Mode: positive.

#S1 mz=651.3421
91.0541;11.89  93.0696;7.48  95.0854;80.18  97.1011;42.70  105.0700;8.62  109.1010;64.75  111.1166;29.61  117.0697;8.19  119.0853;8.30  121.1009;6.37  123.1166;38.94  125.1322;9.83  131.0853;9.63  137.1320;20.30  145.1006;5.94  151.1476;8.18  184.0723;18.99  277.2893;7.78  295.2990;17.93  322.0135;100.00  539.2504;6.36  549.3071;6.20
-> By mass alone: 151.1476 C11H19+, 145.1006 C11H13+, 137.1320 C10H17+, 131.0853 C10H11+, 125.1322 C9H17+, 123.1166 C9H15+, 121.1009 C9H13+, 119.0853 C9H11+, 117.0697 C9H9+, 111.1166 C8H15+, 109.1010 C8H13+, 105.0700 C8H9+, 97.1011 C7H13+, 95.0854 C7H11+, 93.0696 C7H9+, 91.0541 C7H7+. Eluted at 53.3 min.

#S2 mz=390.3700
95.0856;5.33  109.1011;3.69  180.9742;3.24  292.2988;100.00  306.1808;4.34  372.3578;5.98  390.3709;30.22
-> Tentative formulas, best first: C26H48NO+ 0.78. Top candidate: [M+H]+ of C26H47NO. Under C26H48NO+: peaks explained: 292.2988 C20H38N+, 95.0856 C7H11+. Eluted at 55.6 min.

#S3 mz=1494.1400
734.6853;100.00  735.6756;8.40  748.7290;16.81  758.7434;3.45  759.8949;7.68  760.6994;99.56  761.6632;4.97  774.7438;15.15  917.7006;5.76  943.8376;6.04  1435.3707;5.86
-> Tentative composition C80H164N2NaO16P2+. Another ion of the same compound would help confirm this. Some main peaks are unassigned, so the spectrum may be mixed. Eluted at 56.6 min.

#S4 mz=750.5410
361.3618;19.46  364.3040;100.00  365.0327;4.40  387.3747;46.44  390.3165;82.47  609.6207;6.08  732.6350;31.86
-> The ion is C43H77NO7P+. This scan alone may not settle the call. Eluted at 57.1 min.

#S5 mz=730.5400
95.0853;3.12  184.0726;66.31[C5H15NO4P+]  266.2832;100.00[C18H36N+]  589.5170;21.74[C38H69O4+]
-> Tentative composition C40H77NO8P+. Class: Glycerophospholipids. This scan alone may not settle the call. Eluted at 56.4 min.

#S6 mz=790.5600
184.0727;100.00[C5H15NO4P+]  185.0763;34.67  186.0770;33.59  187.0805;7.51
-> Tentative composition C42H81NO10P+. This scan alone may not settle the call. Eluted at 57.6 min.

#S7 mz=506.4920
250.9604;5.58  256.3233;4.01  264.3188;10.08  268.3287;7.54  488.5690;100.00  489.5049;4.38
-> The ion is C33H64NO2+. This scan alone may not settle the call. Some main peaks are unassigned, so the spectrum may be mixed. Eluted at 55.6 min.

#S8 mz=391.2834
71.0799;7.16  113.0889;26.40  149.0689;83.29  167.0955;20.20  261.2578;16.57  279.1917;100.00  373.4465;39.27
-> Tentative composition C24H39O4+. Eluted at 55.3 min.

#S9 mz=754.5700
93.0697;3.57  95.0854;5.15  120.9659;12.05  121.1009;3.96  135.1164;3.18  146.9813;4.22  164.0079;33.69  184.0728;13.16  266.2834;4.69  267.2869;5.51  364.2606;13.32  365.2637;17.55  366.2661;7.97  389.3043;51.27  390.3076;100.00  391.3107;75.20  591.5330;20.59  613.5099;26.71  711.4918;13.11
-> Tentative formulas, best first: C41H82NNaO7P+ 0.35. By mass alone: 95.0854 C7H11+. Eluted at 58.7 min.

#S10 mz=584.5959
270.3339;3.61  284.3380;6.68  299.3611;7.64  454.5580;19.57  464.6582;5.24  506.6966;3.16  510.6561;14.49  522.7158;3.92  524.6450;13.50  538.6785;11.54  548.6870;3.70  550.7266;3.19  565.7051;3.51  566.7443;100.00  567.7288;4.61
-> Reads as inorganic or metal-containing ion. Eluted at 58.7 min.

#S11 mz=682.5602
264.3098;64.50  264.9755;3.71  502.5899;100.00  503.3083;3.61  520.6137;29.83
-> Reads as inorganic or metal-containing ion. Eluted at 53.8 min.

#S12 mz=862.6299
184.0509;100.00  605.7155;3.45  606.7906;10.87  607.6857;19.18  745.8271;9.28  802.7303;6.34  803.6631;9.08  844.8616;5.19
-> A weak lead: PC 42:6, C50H88NO8P, [M+H]+. Eluted at 58.8 min.

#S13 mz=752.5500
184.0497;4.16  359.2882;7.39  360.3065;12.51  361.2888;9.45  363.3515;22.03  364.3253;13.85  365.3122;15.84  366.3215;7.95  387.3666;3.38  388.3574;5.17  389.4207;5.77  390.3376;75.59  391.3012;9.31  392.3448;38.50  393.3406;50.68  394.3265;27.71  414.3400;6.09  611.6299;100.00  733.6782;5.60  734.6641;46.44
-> Tentative composition C43H77NO7P+. The selected precursor is its M+2 isotope peak. Eluted at 58.1 min.

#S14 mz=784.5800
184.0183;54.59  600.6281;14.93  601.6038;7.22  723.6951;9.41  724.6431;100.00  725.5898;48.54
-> The ion is C44H83NO8P+. This scan alone may not settle the call. Some main peaks are unassigned, so the spectrum may be mixed. Eluted at 57.1 min.

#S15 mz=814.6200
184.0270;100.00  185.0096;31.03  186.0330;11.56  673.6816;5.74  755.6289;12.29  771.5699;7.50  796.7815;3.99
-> A weak lead: PC 38:3, C46H86NO8P, [M+H]+. The selected precursor is its M+2 isotope peak. Eluted at 58.2 min.

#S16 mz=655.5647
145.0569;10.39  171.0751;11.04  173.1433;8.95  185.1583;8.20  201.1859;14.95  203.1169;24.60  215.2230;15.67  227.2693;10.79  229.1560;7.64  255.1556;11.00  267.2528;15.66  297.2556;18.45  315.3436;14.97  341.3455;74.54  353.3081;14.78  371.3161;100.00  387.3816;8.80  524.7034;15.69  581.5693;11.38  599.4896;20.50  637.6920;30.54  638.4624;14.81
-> Tentative composition C43H75O4+. Eluted at 54.3 min.

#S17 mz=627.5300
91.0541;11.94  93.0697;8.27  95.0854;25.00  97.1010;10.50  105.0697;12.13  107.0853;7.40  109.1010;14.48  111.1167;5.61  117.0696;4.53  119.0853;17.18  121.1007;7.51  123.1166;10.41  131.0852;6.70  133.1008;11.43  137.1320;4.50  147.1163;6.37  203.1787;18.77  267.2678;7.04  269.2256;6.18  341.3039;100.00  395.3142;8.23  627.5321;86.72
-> Tentative formulas, best first: C36H71N2O6+ 0.35; C41H71O4+ 0.13. By mass alone: 147.1163 C11H15+, 133.1008 C10H13+, 131.0852 C10H11+, 123.1166 C9H15+, 121.1007 C9H13+, 119.0853 C9H11+, 111.1167 C8H15+, 109.1010 C8H13+, 107.0853 C8H11+, 105.0697 C8H9+, 97.1010 C7H13+, 95.0854 C7H11+, 93.0697 C7H9+, 91.0541 C7H7+. Eluted at 53.2 min.

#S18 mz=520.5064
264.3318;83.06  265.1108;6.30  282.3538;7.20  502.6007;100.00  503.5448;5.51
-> The ion is C34H66NO2+. This scan alone may not settle the call. Some main peaks are unassigned, so the spectrum may be mixed. Eluted at 57.4 min.

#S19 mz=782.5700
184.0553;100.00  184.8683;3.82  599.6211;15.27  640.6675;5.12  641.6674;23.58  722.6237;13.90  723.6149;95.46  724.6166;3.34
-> The ion is C42H82NNaO8P+. This scan alone may not settle the call. Some main peaks are unassigned, so the spectrum may be mixed. Eluted at 56.5 min.

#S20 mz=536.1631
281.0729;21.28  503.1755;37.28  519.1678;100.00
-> Reads as siloxane background ion. This scan alone may not settle the call. Eluted at 57.1 min.

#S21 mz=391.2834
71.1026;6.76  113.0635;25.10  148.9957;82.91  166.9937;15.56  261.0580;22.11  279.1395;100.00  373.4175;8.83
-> Tentative composition C24H39O4+. This scan alone may not settle the call. Some main peaks are unassigned, so the spectrum may be mixed. Eluted at 58.7 min.

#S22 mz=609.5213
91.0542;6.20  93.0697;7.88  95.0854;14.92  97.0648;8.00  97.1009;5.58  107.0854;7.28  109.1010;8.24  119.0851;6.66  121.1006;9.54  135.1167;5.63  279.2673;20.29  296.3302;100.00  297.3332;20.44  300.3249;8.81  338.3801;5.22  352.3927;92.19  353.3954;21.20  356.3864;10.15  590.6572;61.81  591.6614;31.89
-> By mass alone: 135.1167 C10H15+, 121.1006 C9H13+, 119.0851 C9H11+, 109.1010 C8H13+, 107.0854 C8H11+, 97.1009 C7H13+, 97.0648 C6H9O+, 95.0854 C7H11+, 93.0697 C7H9+, 91.0542 C7H7+. Eluted at 57.2 min.

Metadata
Organism or sample type: Homo sapiens
MS platform: LTQ Orbitrap Velos
Study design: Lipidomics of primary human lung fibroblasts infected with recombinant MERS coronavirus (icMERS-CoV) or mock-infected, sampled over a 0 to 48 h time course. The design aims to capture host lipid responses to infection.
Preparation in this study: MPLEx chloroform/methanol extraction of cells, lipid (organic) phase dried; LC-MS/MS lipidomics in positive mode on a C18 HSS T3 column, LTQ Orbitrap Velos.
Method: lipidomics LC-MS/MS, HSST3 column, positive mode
Material: primary lung fibroblasts
Time: 24 h
Treatment: icMERS-CoV infection
Project: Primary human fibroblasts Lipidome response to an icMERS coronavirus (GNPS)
